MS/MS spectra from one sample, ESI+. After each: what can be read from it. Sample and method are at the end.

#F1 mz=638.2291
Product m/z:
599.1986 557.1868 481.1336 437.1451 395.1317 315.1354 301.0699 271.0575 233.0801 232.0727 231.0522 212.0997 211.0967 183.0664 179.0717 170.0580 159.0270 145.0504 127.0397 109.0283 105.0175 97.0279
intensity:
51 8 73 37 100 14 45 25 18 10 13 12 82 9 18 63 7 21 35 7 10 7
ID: Composition C26H40NO17+; not identified further. This ion alone may not settle the call. Retention 237 s.

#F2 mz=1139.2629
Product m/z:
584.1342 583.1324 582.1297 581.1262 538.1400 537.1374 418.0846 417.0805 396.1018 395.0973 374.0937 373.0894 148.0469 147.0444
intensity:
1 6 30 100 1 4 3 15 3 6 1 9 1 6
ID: Composition C54H52NaO26+; not identified further. This ion alone may not settle the call. Some main peaks are unassigned, so the spectrum may be mixed. Retention 286 s.

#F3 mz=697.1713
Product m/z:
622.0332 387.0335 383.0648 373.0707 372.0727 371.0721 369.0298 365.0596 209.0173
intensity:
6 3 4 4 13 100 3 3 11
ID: Formula candidates: C22H38N2O21P+ (91% of fragment height). Retention 126 s.

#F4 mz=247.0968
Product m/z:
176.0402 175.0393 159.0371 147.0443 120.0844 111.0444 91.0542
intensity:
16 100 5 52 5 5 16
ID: Likely formula C14H14O4 ([M+H]+, ion C14H15O4+). Likely class: Coumarins and derivatives. Estimated probability 0.93. Retention 195 s.
Fragment ions: 91.0542 = C7H7+ | 111.0444 = C6H7O2+ | 147.0443 = C9H7O2+ | 175.0393 = C10H7O3+ (loss of C4H8O)
Structure candidates for C14H14O4 [M+H]+, most likely first: CC1(C)Oc2ccc3ccc(=O)oc3c2CC1O, p=0.08 | CC1(CO)CCc2c(ccc3ccc(=O)oc23)O1, p=0.05 | other, p=0.87

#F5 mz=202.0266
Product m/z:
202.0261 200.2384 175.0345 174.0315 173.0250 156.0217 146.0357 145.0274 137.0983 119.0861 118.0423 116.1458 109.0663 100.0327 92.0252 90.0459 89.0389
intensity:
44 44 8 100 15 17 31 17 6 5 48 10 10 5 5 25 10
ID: Reads as metal adduct ion. Estimated probability 0.50. Retention 312 s.

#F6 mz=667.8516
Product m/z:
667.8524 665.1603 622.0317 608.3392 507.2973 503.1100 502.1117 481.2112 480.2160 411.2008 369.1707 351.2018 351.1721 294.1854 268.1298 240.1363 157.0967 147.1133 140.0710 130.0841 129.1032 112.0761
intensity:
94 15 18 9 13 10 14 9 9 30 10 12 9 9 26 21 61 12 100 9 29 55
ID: Low-mass fragments fit 147.1133 C6H15N2O2+, 140.0710 C7H10NO2+, 112.0761 C6H10NO+. Retention 207 s.

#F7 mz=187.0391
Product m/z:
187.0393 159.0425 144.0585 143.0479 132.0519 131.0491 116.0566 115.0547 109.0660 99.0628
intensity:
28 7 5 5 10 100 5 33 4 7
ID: Ion formula probably C11H7O3+. The call may need more than this one scan. Estimated probability 0.81. Retention 284 s.
Fragment ions: 115.0547 = C9H7+ (loss of C2O3) | 131.0491 = C9H7O+ (loss of C2O2) | 187.0393 = precursor
Structure candidates for C11H6O3 [M+H]+, most likely first: pyrano[3,2-b][1]benzofuran-2-one, O=c1ccc2oc3ccccc3c2o1, p=0.13 | Psoralen, O=c1ccc2cc3ccoc3cc2o1, p=0.10 | furo[2,3-g]chromen-2-one, O=c1cc2cc3occcc3cc2o1, p=0.04 | Bakuchicin, O=c1ccc2c(ccc3ccoc32)o1, p=0.04 | angelicin, O=c1ccc2ccc3occc3c2o1, p=0.03 | other, p=0.66

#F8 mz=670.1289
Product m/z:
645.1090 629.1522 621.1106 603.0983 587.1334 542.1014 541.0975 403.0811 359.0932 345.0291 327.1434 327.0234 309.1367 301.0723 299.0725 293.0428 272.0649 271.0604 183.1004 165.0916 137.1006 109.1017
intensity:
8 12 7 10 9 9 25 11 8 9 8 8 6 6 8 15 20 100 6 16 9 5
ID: Low-mass fragments fit 165.0916 C10H13O2+, 109.1017 C8H13+. Retention 255 s.

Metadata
Source given for the study: food metagenome
Mass spectrometer: maXis
Study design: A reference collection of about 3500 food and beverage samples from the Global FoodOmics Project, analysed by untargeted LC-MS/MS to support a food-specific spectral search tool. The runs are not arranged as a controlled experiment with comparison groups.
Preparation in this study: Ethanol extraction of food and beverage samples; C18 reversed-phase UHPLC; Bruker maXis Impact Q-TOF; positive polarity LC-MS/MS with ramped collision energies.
This injection: material: food and beverage; extract: ethanol; method: C18 RP-UHPLC, Bruker maXis Impact Q-TOF, positive mode LC-MS/MS
Dataset: Global Foodomics dataset 3500
